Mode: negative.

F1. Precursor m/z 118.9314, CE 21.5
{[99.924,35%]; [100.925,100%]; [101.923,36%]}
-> Reads as inorganic or metal-containing ion. (p = 0.80) The spectrum may be mixed. Observed at 4.0 min.

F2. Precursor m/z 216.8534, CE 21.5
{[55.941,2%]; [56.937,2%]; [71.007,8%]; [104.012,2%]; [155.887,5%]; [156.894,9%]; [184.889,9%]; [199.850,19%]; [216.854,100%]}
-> Reads as inorganic or metal-containing ion. (p = 0.80). Observed at 4.0 min.

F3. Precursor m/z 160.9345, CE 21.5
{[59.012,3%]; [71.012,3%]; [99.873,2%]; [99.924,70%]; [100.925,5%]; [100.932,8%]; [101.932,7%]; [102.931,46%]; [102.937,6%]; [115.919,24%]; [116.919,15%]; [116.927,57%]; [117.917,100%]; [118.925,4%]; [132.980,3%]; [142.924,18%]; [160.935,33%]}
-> Reads as inorganic or metal-containing ion. (p = 0.80) The spectrum may be mixed. Observed at 4.0 min.

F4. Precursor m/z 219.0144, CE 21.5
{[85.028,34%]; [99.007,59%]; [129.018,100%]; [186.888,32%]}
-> Tentative composition C7H7O8-. The spectrum may be mixed. Observed at 4.0 min.

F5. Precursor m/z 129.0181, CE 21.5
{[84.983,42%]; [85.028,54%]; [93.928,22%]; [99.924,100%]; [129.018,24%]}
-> Reads as inorganic or metal-containing ion. This scan alone may not settle the call. (p = 0.78) The spectrum may be mixed. Observed at 4.0 min.

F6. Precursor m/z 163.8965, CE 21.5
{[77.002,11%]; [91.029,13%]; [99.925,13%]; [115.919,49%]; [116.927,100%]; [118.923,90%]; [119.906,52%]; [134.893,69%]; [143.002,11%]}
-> Reads as inorganic or metal-containing ion. (p = 0.80). Observed at 4.0 min.

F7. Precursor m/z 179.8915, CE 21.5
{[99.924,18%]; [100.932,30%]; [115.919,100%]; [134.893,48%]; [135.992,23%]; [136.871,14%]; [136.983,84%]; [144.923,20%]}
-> Reads as inorganic or metal-containing ion. (p = 0.80). Observed at 4.1 min.

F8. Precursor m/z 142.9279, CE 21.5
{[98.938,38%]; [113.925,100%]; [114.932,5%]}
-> Reads as inorganic or metal-containing ion. This scan alone may not settle the call. (p = 0.78). Observed at 4.1 min.

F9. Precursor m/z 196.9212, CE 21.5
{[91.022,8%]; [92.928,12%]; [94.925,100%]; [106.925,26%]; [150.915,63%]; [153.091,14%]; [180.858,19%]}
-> Reads as inorganic or metal-containing ion. This scan alone may not settle the call. (p = 0.78). Observed at 4.0 min.

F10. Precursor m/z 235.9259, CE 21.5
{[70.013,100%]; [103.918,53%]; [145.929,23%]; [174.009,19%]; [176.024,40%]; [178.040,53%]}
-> Reads as inorganic or metal-containing ion. This scan alone may not settle the call. (p = 0.78). Observed at 4.0 min.

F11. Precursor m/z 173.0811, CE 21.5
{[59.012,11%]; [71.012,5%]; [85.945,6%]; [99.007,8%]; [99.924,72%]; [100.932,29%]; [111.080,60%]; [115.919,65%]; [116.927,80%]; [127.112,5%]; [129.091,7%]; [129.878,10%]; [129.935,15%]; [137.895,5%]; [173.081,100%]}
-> Reads as inorganic or metal-containing ion. (p = 0.80). Observed at 4.0 min.

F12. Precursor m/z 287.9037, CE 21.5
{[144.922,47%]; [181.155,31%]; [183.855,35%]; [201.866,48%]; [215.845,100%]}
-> Reads as inorganic or metal-containing ion. (p = 0.80). Observed at 4.0 min.

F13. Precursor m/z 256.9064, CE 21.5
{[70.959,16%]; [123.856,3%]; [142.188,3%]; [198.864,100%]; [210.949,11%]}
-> Reads as inorganic or metal-containing ion. This scan alone may not settle the call. (p = 0.78). Observed at 4.0 min.

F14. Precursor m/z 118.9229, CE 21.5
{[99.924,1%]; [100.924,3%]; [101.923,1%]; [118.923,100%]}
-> Reads as inorganic or metal-containing ion. (p = 0.80). Observed at 4.1 min.

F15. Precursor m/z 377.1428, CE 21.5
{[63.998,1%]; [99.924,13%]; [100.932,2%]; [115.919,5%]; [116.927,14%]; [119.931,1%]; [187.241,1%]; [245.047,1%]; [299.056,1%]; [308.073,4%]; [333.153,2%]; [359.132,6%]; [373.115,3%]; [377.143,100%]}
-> Reads as iron adduct ion (FeC16H32NO3Cl-). (p = 0.59). Observed at 4.0 min.

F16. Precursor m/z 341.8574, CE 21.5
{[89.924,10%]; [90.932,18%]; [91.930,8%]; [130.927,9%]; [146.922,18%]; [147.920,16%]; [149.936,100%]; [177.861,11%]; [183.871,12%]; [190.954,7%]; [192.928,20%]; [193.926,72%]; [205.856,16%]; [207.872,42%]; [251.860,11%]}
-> Reads as inorganic or metal-containing ion. (p = 0.80). Observed at 4.0 min.

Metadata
Organism: Solanum lycopersicum
MS platform: Thermo Q Exactive Plus Orbitrap
Sample metadata: strain: Moneymaker; extract: isopropanol/chloroform/methanol lipid extraction; method: C30 reversed phase, negative mode; material: roots; treatment: hypoxia (48 h waterlogging); chromatography: Reversed phase; Thermo Accucore C30 (150 x 2.1mm,2.6um)
Title: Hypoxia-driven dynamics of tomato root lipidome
